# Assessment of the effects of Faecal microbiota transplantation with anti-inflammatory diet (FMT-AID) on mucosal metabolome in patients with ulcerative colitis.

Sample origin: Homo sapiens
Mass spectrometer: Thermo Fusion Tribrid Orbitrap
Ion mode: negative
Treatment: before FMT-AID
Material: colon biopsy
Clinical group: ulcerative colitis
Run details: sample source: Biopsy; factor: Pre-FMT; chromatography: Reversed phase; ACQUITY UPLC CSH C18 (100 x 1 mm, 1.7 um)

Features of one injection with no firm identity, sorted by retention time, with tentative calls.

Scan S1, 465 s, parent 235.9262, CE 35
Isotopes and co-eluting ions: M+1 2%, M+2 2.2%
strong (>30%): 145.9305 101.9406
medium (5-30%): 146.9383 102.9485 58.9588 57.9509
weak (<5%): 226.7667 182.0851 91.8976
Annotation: Likely inorganic or metal-containing ion.

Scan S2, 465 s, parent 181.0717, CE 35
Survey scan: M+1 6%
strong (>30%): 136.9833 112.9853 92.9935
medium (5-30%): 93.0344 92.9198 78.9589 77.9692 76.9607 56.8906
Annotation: Tentative composition C6H13O6-. Some main peaks are unassigned, so the spectrum may be mixed.

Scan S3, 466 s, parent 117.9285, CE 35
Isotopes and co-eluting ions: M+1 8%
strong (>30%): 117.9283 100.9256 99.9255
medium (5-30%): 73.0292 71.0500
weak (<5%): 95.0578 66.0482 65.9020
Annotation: Likely inorganic or metal-containing ion.

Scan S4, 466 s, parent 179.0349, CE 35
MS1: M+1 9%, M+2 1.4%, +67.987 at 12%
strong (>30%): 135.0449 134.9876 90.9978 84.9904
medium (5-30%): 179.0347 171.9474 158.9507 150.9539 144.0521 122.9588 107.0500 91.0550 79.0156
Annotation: Ion C9H7O4-, likely [M-H]- of C9H8O4; structure open. Some main peaks are unassigned, so the spectrum may be mixed.

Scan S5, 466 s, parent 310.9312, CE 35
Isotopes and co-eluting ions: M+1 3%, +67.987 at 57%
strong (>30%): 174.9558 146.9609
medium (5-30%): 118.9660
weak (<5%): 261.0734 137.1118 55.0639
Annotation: Likely inorganic or metal-containing ion.

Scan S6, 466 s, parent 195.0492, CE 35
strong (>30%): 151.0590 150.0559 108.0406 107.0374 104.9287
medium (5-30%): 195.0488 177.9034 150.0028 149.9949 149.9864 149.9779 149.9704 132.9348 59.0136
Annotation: The ion is C9H8NO4-. The selected precursor is its M+1 isotope peak. The spectrum may be mixed.

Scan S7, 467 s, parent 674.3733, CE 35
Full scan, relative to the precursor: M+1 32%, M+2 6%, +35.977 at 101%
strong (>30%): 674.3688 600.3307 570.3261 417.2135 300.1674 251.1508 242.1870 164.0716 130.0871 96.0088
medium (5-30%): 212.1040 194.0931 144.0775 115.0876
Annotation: Ion C29H52N7O11-, likely [M-H]- of C29H53N7O11; structure open. This scan alone may not settle the call.
Peak formulas, by exact mass: 96.0088 C4H2NO2- | 115.0876 C5H11N2O- | 130.0871 C6H12NO2- | 144.0775 C5H10N3O2- | 164.0716 C9H10NO2- | 194.0931 C9H12N3O2- | 212.1040 C9H14N3O3- | 242.1870 C12H24N3O2- | 251.1508 C12H19N4O2- | 300.1674 C12H22N5O4- | 674.3688 C29H52N7O11- (precursor)

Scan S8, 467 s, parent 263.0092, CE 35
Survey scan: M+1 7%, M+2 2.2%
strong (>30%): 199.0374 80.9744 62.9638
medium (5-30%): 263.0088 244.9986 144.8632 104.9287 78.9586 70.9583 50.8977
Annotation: Tentative composition C5H13O8P2-.
Peak formulas, by exact mass: 78.9586 O3P- | 80.9744 H2O3P- | 244.9986 C5H11O7P2- (loss of H2O) | 263.0088 C5H13O8P2- (precursor)

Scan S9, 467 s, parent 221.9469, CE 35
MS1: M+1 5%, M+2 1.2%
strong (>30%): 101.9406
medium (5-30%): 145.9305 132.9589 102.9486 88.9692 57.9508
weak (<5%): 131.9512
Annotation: Likely inorganic or metal-containing ion.

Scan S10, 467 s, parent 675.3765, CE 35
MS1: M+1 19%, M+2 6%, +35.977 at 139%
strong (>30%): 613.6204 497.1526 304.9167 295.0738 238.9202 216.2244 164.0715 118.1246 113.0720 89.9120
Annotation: The ion is C29H52N7O11-. The selected precursor is its M+1 isotope peak.

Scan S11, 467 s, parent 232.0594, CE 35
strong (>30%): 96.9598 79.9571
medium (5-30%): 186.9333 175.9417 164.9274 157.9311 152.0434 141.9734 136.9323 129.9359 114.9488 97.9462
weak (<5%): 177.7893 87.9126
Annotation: Likely inorganic or metal-containing ion.

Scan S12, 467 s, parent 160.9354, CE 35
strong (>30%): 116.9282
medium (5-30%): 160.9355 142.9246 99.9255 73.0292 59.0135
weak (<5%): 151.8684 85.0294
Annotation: Likely inorganic or metal-containing ion. The spectrum may be mixed.

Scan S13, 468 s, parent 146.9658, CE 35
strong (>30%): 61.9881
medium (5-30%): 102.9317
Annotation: Likely inorganic or metal-containing ion. This scan alone may not settle the call. The spectrum may be mixed.

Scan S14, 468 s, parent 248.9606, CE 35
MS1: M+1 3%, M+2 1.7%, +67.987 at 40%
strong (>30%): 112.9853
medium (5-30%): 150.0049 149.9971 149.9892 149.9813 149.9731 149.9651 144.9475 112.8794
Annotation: Likely inorganic or metal-containing ion.

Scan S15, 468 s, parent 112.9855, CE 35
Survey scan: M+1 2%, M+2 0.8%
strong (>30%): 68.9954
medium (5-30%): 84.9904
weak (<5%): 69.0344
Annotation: Likely Trifluoroacetic acid, O=C(O)C(F)(F)F (C2HF3O2, [M-H]-). Class: Carboxylic acids and derivatives.
Possible structures for C2HF3O2 [M-H]- (probability): Trifluoroacetic acid, O=C(O)C(F)(F)F 0.81 | something else 0.19
Peak formulas, by exact mass: 68.9954 CF3- (loss of CO2) | 84.9904 CF3O- (loss of CO)
